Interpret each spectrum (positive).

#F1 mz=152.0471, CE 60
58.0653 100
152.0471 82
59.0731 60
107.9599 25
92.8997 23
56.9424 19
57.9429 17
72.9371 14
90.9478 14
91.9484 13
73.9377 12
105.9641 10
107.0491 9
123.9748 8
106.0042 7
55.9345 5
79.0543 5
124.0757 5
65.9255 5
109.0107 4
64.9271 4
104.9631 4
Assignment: No confident formula. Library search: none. The spectrum may be mixed. Observed at 851 s.

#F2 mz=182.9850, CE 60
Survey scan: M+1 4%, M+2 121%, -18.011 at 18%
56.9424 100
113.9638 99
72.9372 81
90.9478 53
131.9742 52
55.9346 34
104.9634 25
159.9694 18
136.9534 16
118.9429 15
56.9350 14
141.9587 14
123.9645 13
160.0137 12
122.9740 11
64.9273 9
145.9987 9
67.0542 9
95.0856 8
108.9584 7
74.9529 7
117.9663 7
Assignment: Likely inorganic or metal-containing ion. A better scan would help confirm this. Observed at 840 s.

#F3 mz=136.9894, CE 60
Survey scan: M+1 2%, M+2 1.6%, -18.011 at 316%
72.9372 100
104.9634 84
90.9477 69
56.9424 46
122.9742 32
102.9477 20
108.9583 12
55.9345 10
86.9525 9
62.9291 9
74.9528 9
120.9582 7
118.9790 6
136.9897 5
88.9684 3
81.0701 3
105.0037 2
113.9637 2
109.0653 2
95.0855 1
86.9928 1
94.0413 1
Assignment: Likely inorganic or metal-containing ion. Observed at 801 s.

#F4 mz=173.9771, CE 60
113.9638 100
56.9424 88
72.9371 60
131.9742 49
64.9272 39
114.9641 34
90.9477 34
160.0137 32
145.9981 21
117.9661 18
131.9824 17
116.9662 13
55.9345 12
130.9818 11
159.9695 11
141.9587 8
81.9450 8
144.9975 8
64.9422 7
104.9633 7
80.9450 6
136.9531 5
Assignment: Likely inorganic or metal-containing ion. The spectrum may be mixed. Observed at 807 s.

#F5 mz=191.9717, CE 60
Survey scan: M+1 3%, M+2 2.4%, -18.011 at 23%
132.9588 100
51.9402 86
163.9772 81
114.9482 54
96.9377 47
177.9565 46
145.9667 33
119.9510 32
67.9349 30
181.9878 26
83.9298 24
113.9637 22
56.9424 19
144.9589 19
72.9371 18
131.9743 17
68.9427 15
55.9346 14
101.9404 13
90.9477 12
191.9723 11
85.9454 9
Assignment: Likely inorganic or metal-containing ion. Observed at 802 s.

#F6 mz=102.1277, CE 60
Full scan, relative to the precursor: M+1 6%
102.1278 100 precursor
74.0965 21 C4H12N+ (loss of C2H4)
58.0653 12 C3H8N+ (loss of C3H8)
72.0808 4 C4H10N+ (loss of C2H6)
85.0283 4
60.0445 2
74.0601 2
57.0700 2 C4H9+ (loss of C2H7N)
84.0444 1
56.0495 1
57.0335 1
56.9648 1
Assignment: Ion C6H16N+, likely [M+H]+ of C6H15N; structure open. Class: Organonitrogen compounds. Observed at 864 s.
Possible structures for C6H15N [M+H]+ (probability): Triethylamine, CCN(CC)CC 34%; none of these 66%

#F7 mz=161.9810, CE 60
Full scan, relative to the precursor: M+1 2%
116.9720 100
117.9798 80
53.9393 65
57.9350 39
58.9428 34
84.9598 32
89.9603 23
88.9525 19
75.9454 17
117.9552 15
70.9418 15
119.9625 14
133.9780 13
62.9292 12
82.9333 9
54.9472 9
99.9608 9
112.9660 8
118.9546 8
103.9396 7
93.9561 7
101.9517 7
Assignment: Likely inorganic or metal-containing ion. Observed at 808 s.

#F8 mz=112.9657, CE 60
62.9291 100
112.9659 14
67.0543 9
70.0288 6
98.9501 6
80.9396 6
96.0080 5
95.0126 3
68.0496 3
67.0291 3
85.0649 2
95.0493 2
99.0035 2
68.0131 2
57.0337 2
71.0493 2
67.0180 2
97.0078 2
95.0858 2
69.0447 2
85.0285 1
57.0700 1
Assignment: No confident formula. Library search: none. The spectrum may be mixed. Observed at 820 s.

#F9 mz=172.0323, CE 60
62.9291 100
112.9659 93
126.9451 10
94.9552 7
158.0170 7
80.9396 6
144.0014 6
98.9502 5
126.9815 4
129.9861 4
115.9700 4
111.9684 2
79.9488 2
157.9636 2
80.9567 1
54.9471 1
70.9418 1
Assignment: Likely inorganic or metal-containing ion. The spectrum may be mixed. Observed at 797 s.

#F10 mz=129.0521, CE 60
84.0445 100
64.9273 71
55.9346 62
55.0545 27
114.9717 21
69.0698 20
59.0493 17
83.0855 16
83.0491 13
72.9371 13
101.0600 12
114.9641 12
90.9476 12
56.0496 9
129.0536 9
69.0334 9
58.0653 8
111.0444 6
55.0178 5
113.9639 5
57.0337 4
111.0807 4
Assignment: Ion C4H10NaO3+, likely [M+Na]+ of C4H10O3; structure open. Some main peaks are unassigned, so the spectrum may be mixed. The spectrum may be mixed. Observed at 841 s.

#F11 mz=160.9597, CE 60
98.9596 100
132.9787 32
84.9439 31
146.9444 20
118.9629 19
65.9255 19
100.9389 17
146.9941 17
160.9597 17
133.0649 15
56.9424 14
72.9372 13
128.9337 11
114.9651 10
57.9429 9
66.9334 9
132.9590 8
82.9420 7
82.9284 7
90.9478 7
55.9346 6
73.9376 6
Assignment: Likely inorganic or metal-containing ion. The spectrum may be mixed. Observed at 822 s.

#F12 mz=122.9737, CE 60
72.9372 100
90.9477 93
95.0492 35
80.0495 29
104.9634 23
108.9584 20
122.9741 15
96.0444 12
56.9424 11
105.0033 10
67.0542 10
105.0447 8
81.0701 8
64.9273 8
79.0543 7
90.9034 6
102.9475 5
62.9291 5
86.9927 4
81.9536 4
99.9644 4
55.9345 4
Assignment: Likely inorganic or metal-containing ion. The spectrum may be mixed. Observed at 819 s.

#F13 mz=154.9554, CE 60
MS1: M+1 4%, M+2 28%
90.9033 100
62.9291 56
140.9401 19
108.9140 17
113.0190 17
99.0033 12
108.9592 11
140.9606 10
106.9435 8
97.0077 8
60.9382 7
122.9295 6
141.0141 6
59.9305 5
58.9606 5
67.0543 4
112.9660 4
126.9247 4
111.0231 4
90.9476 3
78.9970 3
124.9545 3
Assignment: Likely inorganic or metal-containing ion. Observed at 796 s.

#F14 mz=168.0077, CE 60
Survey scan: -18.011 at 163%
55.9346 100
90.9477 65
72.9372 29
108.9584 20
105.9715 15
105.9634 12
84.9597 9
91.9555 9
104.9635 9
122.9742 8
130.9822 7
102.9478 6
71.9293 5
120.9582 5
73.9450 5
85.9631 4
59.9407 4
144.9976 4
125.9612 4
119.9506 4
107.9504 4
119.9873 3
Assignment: Likely inorganic or metal-containing ion. Observed at 802 s.

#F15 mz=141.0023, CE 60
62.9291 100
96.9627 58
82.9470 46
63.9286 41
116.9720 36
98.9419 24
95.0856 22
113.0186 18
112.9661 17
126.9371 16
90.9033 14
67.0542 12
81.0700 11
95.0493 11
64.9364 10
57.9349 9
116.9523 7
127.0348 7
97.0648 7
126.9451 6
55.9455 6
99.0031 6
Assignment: Likely inorganic or metal-containing ion. The spectrum may be mixed. Observed at 802 s.

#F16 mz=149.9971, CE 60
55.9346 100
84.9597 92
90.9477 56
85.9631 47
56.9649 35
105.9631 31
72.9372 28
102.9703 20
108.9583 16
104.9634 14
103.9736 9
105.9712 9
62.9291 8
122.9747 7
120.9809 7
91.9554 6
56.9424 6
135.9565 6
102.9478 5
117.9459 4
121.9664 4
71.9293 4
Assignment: Likely inorganic or metal-containing ion. The spectrum may be mixed. Observed at 798 s.

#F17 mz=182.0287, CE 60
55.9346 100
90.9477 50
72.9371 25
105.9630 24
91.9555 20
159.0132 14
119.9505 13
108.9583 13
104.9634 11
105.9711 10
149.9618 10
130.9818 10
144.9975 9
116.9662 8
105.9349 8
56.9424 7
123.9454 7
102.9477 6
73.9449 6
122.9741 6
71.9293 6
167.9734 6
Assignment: Likely inorganic or metal-containing ion. The spectrum may be mixed. Observed at 801 s.

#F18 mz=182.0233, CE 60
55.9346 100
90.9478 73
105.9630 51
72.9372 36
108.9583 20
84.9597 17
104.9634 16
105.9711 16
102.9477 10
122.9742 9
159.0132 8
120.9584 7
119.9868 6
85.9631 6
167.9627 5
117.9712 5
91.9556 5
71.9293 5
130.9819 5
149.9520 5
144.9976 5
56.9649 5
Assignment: Likely inorganic or metal-containing ion. The spectrum may be mixed. Observed at 796 s.

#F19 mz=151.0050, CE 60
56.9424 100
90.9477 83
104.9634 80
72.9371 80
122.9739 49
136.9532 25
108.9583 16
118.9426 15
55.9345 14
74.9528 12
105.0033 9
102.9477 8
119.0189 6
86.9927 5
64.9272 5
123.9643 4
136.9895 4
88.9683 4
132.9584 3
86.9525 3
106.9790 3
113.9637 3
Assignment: Likely inorganic or metal-containing ion. The spectrum may be mixed. Observed at 817 s.

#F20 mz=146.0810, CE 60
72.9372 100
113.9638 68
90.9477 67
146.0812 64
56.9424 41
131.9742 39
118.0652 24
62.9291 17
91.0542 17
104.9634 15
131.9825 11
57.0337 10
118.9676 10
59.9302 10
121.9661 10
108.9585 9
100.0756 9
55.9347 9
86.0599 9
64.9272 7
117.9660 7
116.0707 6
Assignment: Tentative composition C6H12NO3+. This spectrum alone may not be enough to confirm it. Some main peaks are unassigned, so the spectrum may be mixed. The spectrum may be mixed. Observed at 837 s.

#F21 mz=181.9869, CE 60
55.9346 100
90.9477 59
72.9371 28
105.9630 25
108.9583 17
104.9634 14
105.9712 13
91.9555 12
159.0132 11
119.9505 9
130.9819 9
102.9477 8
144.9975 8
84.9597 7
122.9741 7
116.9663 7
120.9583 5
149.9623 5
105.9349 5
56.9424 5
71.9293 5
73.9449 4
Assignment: Likely inorganic or metal-containing ion. The spectrum may be mixed. Observed at 799 s.

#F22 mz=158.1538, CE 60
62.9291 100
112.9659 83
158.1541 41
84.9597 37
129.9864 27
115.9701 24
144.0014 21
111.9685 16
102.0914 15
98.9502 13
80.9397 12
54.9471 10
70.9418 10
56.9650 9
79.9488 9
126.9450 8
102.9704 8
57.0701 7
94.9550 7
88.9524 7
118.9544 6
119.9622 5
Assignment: Tentative composition C9H20NO+. This spectrum alone may not be enough to confirm it. Some main peaks are unassigned, so the spectrum may be mixed. The spectrum may be mixed. Observed at 814 s.

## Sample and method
Instrument: Thermo Q Exactive Orbitrap
Preparation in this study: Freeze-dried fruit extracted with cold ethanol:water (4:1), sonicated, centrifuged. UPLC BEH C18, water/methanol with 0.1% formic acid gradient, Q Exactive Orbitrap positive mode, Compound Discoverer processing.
Sample metadata: method: positive mode, data-dependent top5 MS2; material: cytokinin standard mix; run type: standard; chromatography: Reversed phase; ACQUITY UPLC BEH C18 (100 x 2.1mm,1.7um)
Project: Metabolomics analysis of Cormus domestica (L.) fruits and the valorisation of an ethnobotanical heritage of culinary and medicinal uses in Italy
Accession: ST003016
